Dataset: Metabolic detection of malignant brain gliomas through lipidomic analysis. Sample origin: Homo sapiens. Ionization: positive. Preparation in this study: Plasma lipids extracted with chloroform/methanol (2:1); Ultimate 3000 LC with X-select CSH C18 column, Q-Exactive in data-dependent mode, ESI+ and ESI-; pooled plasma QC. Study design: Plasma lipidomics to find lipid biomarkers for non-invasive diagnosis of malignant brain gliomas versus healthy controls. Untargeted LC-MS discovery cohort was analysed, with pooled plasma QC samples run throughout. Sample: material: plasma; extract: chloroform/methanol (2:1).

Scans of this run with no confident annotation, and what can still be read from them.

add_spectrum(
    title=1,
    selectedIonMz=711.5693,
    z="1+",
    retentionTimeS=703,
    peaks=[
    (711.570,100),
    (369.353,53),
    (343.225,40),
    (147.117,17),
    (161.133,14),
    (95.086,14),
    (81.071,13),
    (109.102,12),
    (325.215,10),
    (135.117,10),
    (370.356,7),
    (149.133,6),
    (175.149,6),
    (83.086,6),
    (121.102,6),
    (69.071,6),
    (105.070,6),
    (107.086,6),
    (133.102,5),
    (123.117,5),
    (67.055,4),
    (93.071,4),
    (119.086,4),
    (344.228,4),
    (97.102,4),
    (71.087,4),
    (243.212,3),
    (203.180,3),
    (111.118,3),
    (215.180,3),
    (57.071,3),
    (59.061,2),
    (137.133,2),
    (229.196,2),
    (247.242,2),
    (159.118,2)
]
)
Tentative composition C47H76NaO3+.
Annotated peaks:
- m/z 57.071 C4H9+
- m/z 67.055 C5H7+
- m/z 69.071 C5H9+
- m/z 71.087 C5H11+
- m/z 81.071 C6H9+
- m/z 83.086 C6H11+
- m/z 93.071 C7H9+
- m/z 95.086 C7H11+
- m/z 97.102 C7H13+
- m/z 105.070 C8H9+
- m/z 107.086 C8H11+
- m/z 109.102 C8H13+
- m/z 111.118 C8H15+
- m/z 119.086 C9H11+
- m/z 121.102 C9H13+
- m/z 123.117 C9H15+
- m/z 133.102 C10H13+
- m/z 135.117 C10H15+
- m/z 137.133 C10H17+
- m/z 147.117 C11H15+
- m/z 149.133 C11H17+
- m/z 161.133 C12H17+
- m/z 175.149 C13H19+
- m/z 203.180 C15H23+
- m/z 215.180 C16H23+
- m/z 243.212 C18H27+
- m/z 325.215 C20H30NaO2+
- m/z 343.225 C20H32NaO3+
- m/z 711.570 C47H76NaO3+ precursor

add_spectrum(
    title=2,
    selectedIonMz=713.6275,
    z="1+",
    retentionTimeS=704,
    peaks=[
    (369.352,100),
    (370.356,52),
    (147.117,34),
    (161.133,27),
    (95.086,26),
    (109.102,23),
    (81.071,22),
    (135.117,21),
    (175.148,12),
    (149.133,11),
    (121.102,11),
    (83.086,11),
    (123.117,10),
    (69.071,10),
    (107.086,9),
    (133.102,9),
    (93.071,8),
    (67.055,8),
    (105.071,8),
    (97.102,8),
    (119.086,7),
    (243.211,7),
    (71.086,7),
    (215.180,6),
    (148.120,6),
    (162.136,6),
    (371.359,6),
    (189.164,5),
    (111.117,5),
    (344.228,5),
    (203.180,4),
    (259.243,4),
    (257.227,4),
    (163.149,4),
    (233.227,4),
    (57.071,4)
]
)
Tentatively CCCCCCCCC=CCCCCCCCC(=O)OC(=O)OC1CCC2(C)C(=CCC3C2CCC2(C)C(C(C)CCCC(C)C)CCC32)C1 or a related isomer (C46H78O4, [M+NH4]+). The selected precursor is its M+1 isotope peak.

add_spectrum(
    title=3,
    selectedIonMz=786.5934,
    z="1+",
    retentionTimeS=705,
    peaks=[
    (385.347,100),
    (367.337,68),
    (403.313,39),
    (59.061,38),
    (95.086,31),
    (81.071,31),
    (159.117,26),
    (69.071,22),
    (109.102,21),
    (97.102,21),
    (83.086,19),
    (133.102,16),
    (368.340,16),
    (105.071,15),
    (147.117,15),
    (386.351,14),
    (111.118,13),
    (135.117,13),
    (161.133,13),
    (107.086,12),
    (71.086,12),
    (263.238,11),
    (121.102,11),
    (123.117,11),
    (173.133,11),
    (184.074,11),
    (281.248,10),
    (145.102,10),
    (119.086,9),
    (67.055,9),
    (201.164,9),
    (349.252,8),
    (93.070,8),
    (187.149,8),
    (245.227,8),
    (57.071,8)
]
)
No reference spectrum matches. Formula: undetermined. By mass alone: 161.133 C12H17+, 159.117 C12H15+, 147.117 C11H15+, 145.102 C11H13+, 135.117 C10H15+, 133.102 C10H13+, 123.117 C9H15+, 121.102 C9H13+, 119.086 C9H11+, 111.118 C8H15+, 109.102 C8H13+, 107.086 C8H11+, 105.071 C8H9+, 97.102 C7H13+, 95.086 C7H11+, 93.070 C7H9+, 83.086 C6H11+, 81.071 C6H9+, 71.086 C5H11+, 69.071 C5H9+, 67.055 C5H7+, 59.061 C2H7N2+, 57.071 C4H9+.

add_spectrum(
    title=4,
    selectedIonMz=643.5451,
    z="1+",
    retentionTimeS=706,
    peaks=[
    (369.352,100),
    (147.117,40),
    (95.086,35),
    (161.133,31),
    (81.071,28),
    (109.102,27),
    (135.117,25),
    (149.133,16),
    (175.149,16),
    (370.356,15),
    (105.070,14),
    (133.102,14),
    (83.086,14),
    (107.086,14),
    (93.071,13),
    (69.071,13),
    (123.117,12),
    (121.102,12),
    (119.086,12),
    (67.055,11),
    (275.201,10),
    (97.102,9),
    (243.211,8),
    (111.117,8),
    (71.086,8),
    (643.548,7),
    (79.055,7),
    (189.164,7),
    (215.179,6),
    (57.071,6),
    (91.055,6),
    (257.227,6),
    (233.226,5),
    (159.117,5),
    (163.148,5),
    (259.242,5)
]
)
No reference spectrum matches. Tentative formulas, best first: C45H71O2+ 0.50. Assuming C45H71O2+: assigned ions: 369.352 C27H45+, 275.201 C18H27O2+, 259.242 C19H31+, 257.227 C19H29+, 243.211 C18H27+, 215.179 C16H23+, 189.164 C14H21+, 175.149 C13H19+, 163.148 C12H19+, 161.133 C12H17+, 159.117 C12H15+, 149.133 C11H17+, 147.117 C11H15+, 135.117 C10H15+, 133.102 C10H13+, 123.117 C9H15+, 121.102 C9H13+, 119.086 C9H11+, 111.117 C8H15+, 109.102 C8H13+, 107.086 C8H11+, 105.070 C8H9+, 97.102 C7H13+, 95.086 C7H11+, 93.071 C7H9+, 91.055 C7H7+, 83.086 C6H11+, 81.071 C6H9+, 79.055 C6H7+, 71.086 C5H11+, 69.071 C5H9+, 67.055 C5H7+, 57.071 C4H9+.

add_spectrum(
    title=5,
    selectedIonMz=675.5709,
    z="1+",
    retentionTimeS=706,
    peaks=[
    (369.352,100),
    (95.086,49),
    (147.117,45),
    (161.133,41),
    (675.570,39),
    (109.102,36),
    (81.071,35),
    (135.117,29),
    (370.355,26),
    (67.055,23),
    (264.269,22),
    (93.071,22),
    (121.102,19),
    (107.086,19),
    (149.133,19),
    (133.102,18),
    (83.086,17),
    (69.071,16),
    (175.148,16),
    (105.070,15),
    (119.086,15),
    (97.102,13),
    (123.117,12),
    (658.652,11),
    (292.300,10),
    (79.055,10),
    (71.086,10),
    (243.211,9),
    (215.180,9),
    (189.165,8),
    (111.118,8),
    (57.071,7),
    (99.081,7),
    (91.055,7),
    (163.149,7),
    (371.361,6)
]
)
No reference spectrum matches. Tentative formulas, best first: C46H75O3+ 0.54. If right, neutral C46H74O3, [M+H]+. Assuming C46H75O3+: main product ions: 369.352 C27H45+, 243.211 C18H27+, 215.180 C16H23+, 189.165 C14H21+, 175.148 C13H19+, 163.149 C12H19+, 161.133 C12H17+, 149.133 C11H17+, 147.117 C11H15+, 135.117 C10H15+, 133.102 C10H13+, 123.117 C9H15+, 121.102 C9H13+, 119.086 C9H11+, 111.118 C8H15+, 109.102 C8H13+, 107.086 C8H11+, 105.070 C8H9+, 99.081 C6H11O+, 97.102 C7H13+, 95.086 C7H11+, 93.071 C7H9+, 91.055 C7H7+, 83.086 C6H11+, 81.071 C6H9+, 79.055 C6H7+, 71.086 C5H11+, 69.071 C5H9+, 67.055 C5H7+, 57.071 C4H9+.

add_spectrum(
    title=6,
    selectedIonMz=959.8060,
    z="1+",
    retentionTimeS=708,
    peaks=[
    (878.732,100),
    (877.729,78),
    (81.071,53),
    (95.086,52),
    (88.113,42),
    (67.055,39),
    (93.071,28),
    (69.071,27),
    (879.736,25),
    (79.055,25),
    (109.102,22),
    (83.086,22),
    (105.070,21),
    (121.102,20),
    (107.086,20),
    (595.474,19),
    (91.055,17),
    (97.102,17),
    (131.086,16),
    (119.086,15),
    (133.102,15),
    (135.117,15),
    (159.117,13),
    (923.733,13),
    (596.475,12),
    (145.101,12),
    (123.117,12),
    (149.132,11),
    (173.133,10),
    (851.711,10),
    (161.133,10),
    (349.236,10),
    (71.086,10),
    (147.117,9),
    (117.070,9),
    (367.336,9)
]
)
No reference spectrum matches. Formula: undetermined. By mass alone: 173.133 C13H17+, 161.133 C12H17+, 159.117 C12H15+, 147.117 C11H15+, 145.101 C11H13+, 135.117 C10H15+, 133.102 C10H13+, 131.086 C10H11+, 123.117 C9H15+, 121.102 C9H13+, 119.086 C9H11+, 117.070 C9H9+, 109.102 C8H13+, 107.086 C8H11+, 105.070 C8H9+, 97.102 C7H13+, 95.086 C7H11+, 93.071 C7H9+, 91.055 C7H7+, 88.113 C5H14N+, 83.086 C6H11+, 81.071 C6H9+, 79.055 C6H7+, 71.086 C5H11+, 69.071 C5H9+, 67.055 C5H7+. Commonly read as 91.055 (benzyl or tropylium), though other structures fit.

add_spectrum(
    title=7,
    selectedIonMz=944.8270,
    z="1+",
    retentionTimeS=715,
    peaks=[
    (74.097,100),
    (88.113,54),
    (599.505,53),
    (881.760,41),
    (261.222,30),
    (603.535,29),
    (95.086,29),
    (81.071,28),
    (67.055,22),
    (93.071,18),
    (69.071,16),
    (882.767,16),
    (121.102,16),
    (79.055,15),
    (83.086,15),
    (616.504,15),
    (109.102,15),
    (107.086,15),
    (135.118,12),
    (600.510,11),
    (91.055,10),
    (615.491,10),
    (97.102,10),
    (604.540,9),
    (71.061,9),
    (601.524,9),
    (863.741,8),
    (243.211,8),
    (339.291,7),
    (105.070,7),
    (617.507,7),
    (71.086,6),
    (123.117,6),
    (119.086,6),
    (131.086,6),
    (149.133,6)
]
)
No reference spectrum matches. Formula: undetermined. By mass alone: 149.133 C11H17+, 135.118 C10H15+, 131.086 C10H11+, 123.117 C9H15+, 121.102 C9H13+, 119.086 C9H11+, 109.102 C8H13+, 107.086 C8H11+, 105.070 C8H9+, 97.102 C7H13+, 95.086 C7H11+, 93.071 C7H9+, 91.055 C7H7+, 88.113 C5H14N+, 83.086 C6H11+, 81.071 C6H9+, 79.055 C6H7+, 74.097 C4H12N+, 71.086 C5H11+, 71.061 C3H7N2+, 69.071 C5H9+, 67.055 C5H7+.

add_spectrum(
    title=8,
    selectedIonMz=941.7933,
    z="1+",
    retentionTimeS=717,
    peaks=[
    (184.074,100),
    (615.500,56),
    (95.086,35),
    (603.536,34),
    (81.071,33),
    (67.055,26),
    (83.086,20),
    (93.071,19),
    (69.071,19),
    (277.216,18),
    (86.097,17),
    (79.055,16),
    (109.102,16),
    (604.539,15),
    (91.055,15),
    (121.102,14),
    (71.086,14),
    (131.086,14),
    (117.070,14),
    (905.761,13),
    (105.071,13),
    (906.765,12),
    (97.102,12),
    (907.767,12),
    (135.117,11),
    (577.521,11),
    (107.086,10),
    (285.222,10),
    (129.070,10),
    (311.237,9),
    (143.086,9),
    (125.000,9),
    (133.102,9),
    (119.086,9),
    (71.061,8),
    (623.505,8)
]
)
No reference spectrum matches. Formula: undetermined. Losses from the precursor: H2O + NH3 to 906.765. By mass alone: 143.086 C11H11+, 135.117 C10H15+, 133.102 C10H13+, 131.086 C10H11+, 129.070 C10H9+, 121.102 C9H13+, 119.086 C9H11+, 117.070 C9H9+, 109.102 C8H13+, 107.086 C8H11+, 105.071 C8H9+, 97.102 C7H13+, 95.086 C7H11+, 93.071 C7H9+, 91.055 C7H7+, 86.097 C5H12N+, 83.086 C6H11+, 81.071 C6H9+, 79.055 C6H7+, 71.086 C5H11+, 71.061 C3H7N2+, 69.071 C5H9+, 67.055 C5H7+.

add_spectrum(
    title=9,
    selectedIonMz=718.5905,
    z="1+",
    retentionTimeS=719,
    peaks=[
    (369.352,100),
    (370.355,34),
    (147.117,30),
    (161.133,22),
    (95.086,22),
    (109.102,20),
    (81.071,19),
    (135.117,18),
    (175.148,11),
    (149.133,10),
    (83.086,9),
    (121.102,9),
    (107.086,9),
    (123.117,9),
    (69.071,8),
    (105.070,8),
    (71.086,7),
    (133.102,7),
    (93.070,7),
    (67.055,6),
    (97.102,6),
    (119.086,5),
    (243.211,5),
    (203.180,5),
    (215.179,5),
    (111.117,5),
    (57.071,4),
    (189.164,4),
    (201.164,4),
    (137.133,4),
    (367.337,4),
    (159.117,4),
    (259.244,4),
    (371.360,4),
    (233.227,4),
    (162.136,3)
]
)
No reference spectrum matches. Formula: undetermined. By mass alone: 161.133 C12H17+, 149.133 C11H17+, 147.117 C11H15+, 135.117 C10H15+, 133.102 C10H13+, 123.117 C9H15+, 121.102 C9H13+, 119.086 C9H11+, 109.102 C8H13+, 107.086 C8H11+, 105.070 C8H9+, 97.102 C7H13+, 95.086 C7H11+, 93.070 C7H9+, 83.086 C6H11+, 81.071 C6H9+, 71.086 C5H11+, 69.071 C5H9+, 67.055 C5H7+.

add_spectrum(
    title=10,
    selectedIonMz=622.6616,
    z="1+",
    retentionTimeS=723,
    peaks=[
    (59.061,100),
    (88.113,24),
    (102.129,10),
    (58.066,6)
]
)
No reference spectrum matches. Tentative formulas, best first: C40H84N3O+ 0.23. By mass alone: 102.129 C6H16N+, 88.113 C5H14N+, 59.061 C2H7N2+, 58.066 C3H8N+.

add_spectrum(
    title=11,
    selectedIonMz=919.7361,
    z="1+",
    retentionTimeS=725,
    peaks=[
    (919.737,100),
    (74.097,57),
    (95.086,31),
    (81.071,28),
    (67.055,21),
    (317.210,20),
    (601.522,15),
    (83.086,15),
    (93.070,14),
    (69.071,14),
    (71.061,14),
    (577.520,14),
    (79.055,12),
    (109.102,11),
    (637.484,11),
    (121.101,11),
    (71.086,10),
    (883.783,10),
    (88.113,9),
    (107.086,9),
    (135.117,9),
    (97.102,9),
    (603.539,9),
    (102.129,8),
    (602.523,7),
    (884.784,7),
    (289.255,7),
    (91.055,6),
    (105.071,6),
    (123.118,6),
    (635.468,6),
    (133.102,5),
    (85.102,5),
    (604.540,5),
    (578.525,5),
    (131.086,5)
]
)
Tentative composition C57H100NaO7+. A better scan would help confirm this.
Annotated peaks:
- m/z 67.055 C5H7+
- m/z 69.071 C5H9+
- m/z 71.086 C5H11+
- m/z 79.055 C6H7+
- m/z 81.071 C6H9+
- m/z 83.086 C6H11+
- m/z 85.102 C6H13+
- m/z 91.055 C7H7+
- m/z 93.070 C7H9+
- m/z 95.086 C7H11+
- m/z 97.102 C7H13+
- m/z 105.071 C8H9+
- m/z 107.086 C8H11+
- m/z 109.102 C8H13+
- m/z 121.101 C9H13+
- m/z 123.118 C9H15+
- m/z 131.086 C10H11+
- m/z 133.102 C10H13+
- m/z 135.117 C10H15+
- m/z 289.255 C20H33O+
- m/z 317.210 C18H30NaO3+
- m/z 635.468 C39H64NaO5+
- m/z 919.737 C57H100NaO7+ precursor

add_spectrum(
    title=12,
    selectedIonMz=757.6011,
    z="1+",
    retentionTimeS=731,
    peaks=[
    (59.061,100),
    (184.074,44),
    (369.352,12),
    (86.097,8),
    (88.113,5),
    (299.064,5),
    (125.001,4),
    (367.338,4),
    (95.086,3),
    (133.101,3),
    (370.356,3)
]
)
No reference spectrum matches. Formula: undetermined. By mass alone: 88.113 C5H14N+, 86.097 C5H12N+, 59.061 C2H7N2+.

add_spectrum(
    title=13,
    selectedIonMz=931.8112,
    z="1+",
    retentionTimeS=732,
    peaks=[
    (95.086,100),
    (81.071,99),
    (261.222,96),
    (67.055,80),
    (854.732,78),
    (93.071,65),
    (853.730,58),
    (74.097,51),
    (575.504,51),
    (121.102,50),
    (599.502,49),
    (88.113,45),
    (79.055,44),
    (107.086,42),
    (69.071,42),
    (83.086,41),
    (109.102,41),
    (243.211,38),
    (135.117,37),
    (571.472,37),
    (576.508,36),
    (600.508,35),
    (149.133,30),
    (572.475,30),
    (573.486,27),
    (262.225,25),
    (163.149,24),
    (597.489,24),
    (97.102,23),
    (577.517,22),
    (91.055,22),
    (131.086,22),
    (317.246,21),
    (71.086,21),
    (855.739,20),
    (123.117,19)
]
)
Tentative composition C57H107N2O7+. This ion alone may not settle the call.
Annotated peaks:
- m/z 67.055 C5H7+
- m/z 69.071 C5H9+
- m/z 71.086 C5H11+
- m/z 74.097 C4H12N+
- m/z 79.055 C6H7+
- m/z 81.071 C6H9+
- m/z 83.086 C6H11+
- m/z 88.113 C5H14N+
- m/z 91.055 C7H7+
- m/z 93.071 C7H9+
- m/z 95.086 C7H11+
- m/z 97.102 C7H13+
- m/z 107.086 C8H11+
- m/z 109.102 C8H13+
- m/z 121.102 C9H13+
- m/z 123.117 C9H15+
- m/z 131.086 C10H11+
- m/z 135.117 C10H15+
- m/z 149.133 C11H17+
- m/z 163.149 C12H19+
- m/z 243.211 C18H27+
- m/z 261.222 C18H29O+
- m/z 317.246 C16H33N2O4+
- m/z 573.486 C32H65N2O6+
- m/z 577.517 C32H69N2O6+
- m/z 597.489 C34H65N2O6+
- m/z 853.730 C55H97O6+ (loss of C2H10N2O)
- m/z 854.732 C54H96NO6+ (loss of C3H11NO)
- m/z 855.739 C54H97NO6+•

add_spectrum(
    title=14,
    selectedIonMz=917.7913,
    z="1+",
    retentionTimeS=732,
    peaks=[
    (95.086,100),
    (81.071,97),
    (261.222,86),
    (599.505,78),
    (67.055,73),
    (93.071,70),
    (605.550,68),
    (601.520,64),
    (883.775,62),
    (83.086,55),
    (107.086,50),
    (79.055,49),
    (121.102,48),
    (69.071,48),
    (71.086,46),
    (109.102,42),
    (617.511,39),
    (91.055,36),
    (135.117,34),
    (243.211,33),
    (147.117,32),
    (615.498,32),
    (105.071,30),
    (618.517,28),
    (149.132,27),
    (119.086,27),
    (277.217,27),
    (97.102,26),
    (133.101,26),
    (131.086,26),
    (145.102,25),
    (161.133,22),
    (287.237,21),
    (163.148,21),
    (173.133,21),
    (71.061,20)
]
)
Tentative composition C56H105N2O7+. This ion alone may not settle the call.
Annotated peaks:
- m/z 67.055 C5H7+
- m/z 69.071 C5H9+
- m/z 71.061 C3H7N2+
- m/z 71.086 C5H11+
- m/z 79.055 C6H7+
- m/z 81.071 C6H9+
- m/z 83.086 C6H11+
- m/z 91.055 C7H7+
- m/z 93.071 C7H9+
- m/z 95.086 C7H11+
- m/z 97.102 C7H13+
- m/z 105.071 C8H9+
- m/z 107.086 C8H11+
- m/z 109.102 C8H13+
- m/z 119.086 C9H11+
- m/z 121.102 C9H13+
- m/z 131.086 C10H11+
- m/z 133.101 C10H13+
- m/z 135.117 C10H15+
- m/z 145.102 C11H13+
- m/z 147.117 C11H15+
- m/z 149.132 C11H17+
- m/z 161.133 C12H17+
- m/z 163.148 C12H19+
- m/z 173.133 C13H17+
- m/z 243.211 C18H27+
- m/z 261.222 C18H29O+
- m/z 277.217 C18H29O2+
- m/z 287.237 C20H31O+
- m/z 617.511 C34H69N2O7+

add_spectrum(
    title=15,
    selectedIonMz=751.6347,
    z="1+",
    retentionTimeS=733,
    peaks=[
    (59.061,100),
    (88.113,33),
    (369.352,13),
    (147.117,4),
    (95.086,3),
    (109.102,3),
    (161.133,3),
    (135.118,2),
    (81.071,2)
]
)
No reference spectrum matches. Formula: undetermined. By mass alone: 88.113 C5H14N+, 59.061 C2H7N2+.

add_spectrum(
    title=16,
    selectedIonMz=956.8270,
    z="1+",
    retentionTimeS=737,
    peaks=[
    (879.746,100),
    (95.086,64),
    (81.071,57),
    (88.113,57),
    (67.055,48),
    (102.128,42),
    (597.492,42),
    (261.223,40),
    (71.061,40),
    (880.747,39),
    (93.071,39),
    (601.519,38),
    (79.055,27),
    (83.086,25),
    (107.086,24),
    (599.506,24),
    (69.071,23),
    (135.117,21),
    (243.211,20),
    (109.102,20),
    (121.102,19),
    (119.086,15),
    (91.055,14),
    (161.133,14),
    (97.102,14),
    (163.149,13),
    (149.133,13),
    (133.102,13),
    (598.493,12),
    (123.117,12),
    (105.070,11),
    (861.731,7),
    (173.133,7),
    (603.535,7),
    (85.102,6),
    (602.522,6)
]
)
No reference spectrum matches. Formula: undetermined. By mass alone: 163.149 C12H19+, 161.133 C12H17+, 149.133 C11H17+, 135.117 C10H15+, 133.102 C10H13+, 123.117 C9H15+, 121.102 C9H13+, 119.086 C9H11+, 109.102 C8H13+, 107.086 C8H11+, 105.070 C8H9+, 102.128 C6H16N+, 97.102 C7H13+, 95.086 C7H11+, 93.071 C7H9+, 91.055 C7H7+, 88.113 C5H14N+, 85.102 C6H13+, 83.086 C6H11+, 81.071 C6H9+, 79.055 C6H7+, 71.061 C3H7N2+, 69.071 C5H9+, 67.055 C5H7+.
